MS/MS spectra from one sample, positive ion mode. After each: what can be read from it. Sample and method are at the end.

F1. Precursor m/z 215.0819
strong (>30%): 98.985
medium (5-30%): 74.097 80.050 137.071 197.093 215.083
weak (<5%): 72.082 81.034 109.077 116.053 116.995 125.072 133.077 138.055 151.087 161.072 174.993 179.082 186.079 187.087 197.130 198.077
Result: Ion formula C12H11N2O2+; adduct and structure open. Some main peaks are unassigned, so the spectrum may be mixed. Observed at 1239 s.

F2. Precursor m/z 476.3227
strong (>30%): 67.055 [C5H7+] 81.071 [C6H9+] 95.086 [C7H11+] 279.232 [C18H31O2+] 297.244 [C18H33O3+]
medium (5-30%): 69.071 [C5H9+] 79.055 [C6H7+] 85.029 [C4H5O2+] 89.060 [C4H9O2+] 99.081 [C6H11O+] 105.071 [C8H9+] 109.102 [C8H13+] 111.117 [C8H15+] 123.117 [C9H15+] 133.087 [C6H13O3+] 273.908 280.235 459.279
Result: Tentative composition C24H46NO8+. Observed at 1170 s.

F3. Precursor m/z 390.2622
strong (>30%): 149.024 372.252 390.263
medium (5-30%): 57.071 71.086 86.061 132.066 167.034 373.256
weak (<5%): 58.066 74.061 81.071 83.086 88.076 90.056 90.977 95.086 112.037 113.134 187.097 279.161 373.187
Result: Neutral losses: H2O to 372.252. Small ions: 149.024 C8H5O3+, 132.066 C5H10NO3+, 90.056 C3H8NO2+, 86.061 C4H8NO+, 71.086 C5H11+, 57.071 C4H9+. Often a marker: 149.024 (phthalate); isomers are possible. Formula candidates: C21H37NNaO4+ (80% of fragment height). Observed at 1320 s.

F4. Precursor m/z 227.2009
strong (>30%): 69.071 [C5H9+] 81.071 [C6H9+] 83.086 [C6H11+] 95.086 [C7H11+] 100.113 107.086 [C8H11+] 109.102 [C8H13+] 121.102 [C9H13+] 123.117 [C9H15+] 149.133 [C11H17+ (C3H10O2 lost)] 151.149 [C11H19+ (C3H8O2 lost)] 191.180 [C14H23+ (2 H2O lost)]
medium (5-30%): 55.055 [C4H7+] 57.071 [C4H9+] 67.055 [C5H7+] 83.050 [C5H7O+] 85.066 [C5H9O+] 93.071 [C7H9+] 135.117 171.066 209.166 227.201 [C14H27O2+ precursor]
Result: C14H27O2+; most likely C14H26O2 as [M+H]+. No structure assigned. Observed at 1291 s.

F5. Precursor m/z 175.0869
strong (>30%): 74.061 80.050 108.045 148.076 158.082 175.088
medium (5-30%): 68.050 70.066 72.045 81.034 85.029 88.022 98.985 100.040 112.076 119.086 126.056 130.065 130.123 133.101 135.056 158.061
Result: Ion formula C10H11N2O+; adduct and structure open. Observed at 1163 s.

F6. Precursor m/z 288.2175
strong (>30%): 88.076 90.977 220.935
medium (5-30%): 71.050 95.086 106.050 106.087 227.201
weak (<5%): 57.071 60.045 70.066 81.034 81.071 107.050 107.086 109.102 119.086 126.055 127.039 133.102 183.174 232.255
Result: Ion formula C15H30NO4+; adduct and structure open. Some main peaks are unassigned, so the spectrum may be mixed. Observed at 1276 s.

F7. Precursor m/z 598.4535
strong (>30%): 57.034 [C3H5O+] 59.050 [C3H7O+] 157.123 [C9H17O2+] 598.455 [C30H64NO10+ precursor]
medium (5-30%): 53.003 [C3HO+] 81.070 [C6H9+] 99.081 [C6H11O+] 115.076 [C6H11O2+] 117.092 [C6H13O2+] 175.134 [C9H19O3+] 215.165 [C12H23O3+] 227.199 233.175 581.425
weak (<5%): 83.070 89.060 [C4H9O2+] 95.086 [C7H11+] 97.066 [C6H9O+] 158.127
Result: C30H64NO10+; most likely C30H60O10 as [M+NH4]+. No structure assigned. Observed at 1383 s.
Possible structures for C30H60O10 [M+NH4]+ (probability): 7% C=CCOCC(C)OCC(C)OCC(C)OCC(C)OCC(C)OCC(C)OCC(C)OCC(C)OCC(C)O (in silico); 4% C=CCOC(C)COC(C)COC(C)COC(C)COC(C)COC(C)COC(C)COC(C)COC(C)CO (in silico); 89% other

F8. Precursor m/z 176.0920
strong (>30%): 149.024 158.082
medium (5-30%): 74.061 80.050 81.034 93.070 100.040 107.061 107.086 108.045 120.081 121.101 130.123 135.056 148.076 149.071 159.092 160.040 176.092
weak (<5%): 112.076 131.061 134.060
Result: C7H14NO4+; most likely C7H13NO4 as [M+H]+. No structure assigned. Some main peaks are unassigned, so the spectrum may be mixed. Observed at 1163 s.

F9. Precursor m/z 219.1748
strong (>30%): 219.175 [C15H23O+ precursor]
medium (5-30%): 106.066 117.070 [C9H9+] 202.086 203.144 [C14H19O+ (CH4 lost)] 205.159 [C14H21O+ (CH2 lost)]
weak (<5%): 58.066 81.071 [C6H9+] 82.946 91.055 [C7H7+] 107.086 [C8H11+] 124.040 125.070 133.102 [C10H13+ (C5H10O lost)] 159.093 159.117 161.060 161.096 174.056 191.082 201.103 204.147
Result: Ion formula C15H23O+; adduct and structure open. This scan alone may not settle the call. Observed at 1255 s.

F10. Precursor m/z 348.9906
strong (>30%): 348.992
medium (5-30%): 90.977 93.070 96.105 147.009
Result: Tentative composition C9H18Cl3NaO4P+. This ion alone may not settle the call. Observed at 1226 s.

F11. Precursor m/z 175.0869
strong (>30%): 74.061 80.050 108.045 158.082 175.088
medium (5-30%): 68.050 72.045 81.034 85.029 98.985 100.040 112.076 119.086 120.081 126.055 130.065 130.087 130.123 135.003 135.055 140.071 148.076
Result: Ion formula C10H11N2O+; adduct and structure open. Observed at 1211 s.

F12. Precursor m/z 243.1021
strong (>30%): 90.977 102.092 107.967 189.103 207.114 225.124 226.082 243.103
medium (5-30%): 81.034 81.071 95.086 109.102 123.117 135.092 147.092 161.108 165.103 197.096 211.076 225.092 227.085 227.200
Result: Tentative composition C15H15O3+. The call may need more than this one scan. Observed at 1293 s.

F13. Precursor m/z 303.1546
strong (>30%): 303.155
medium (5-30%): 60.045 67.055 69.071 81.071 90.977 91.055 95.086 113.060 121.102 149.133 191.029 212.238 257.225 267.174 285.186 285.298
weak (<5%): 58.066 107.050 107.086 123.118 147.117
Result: Small ions: 149.133 C11H17+, 147.117 C11H15+, 121.102 C9H13+, 113.060 C6H9O2+, 107.086 C8H11+, 107.050 C7H7O+, 95.086 C7H11+, 91.055 C7H7+, 81.071 C6H9+, 69.071 C5H9+, 67.055 C5H7+, 60.045 C2H6NO+, 58.066 C3H8N+. Often a marker: 91.055 (benzyl or tropylium); isomers are possible. Observed at 1339 s.

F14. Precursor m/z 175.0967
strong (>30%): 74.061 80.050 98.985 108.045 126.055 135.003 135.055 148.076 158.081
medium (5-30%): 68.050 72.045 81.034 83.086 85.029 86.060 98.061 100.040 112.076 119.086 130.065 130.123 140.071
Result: Small ions: 130.065 C9H8N+, 112.076 C6H10NO+, 100.040 C4H6NO2+, 98.061 C5H8NO+, 85.029 C4H5O2+, 83.086 C6H11+, 80.050 C5H6N+, 68.050 C4H6N+. Often a marker: 130.065 (indole methylene); isomers are possible. Observed at 1311 s.

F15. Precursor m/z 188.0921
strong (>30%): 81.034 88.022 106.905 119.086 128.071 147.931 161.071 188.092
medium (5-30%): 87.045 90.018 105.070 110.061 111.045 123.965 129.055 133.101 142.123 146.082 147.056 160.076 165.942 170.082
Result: Ion formula C8H14NO4+; adduct and structure open. Observed at 1322 s.

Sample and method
Organism: Cyrtopodium glutiniferum
Mass spectrometer: Q Exactive Plus
Preparation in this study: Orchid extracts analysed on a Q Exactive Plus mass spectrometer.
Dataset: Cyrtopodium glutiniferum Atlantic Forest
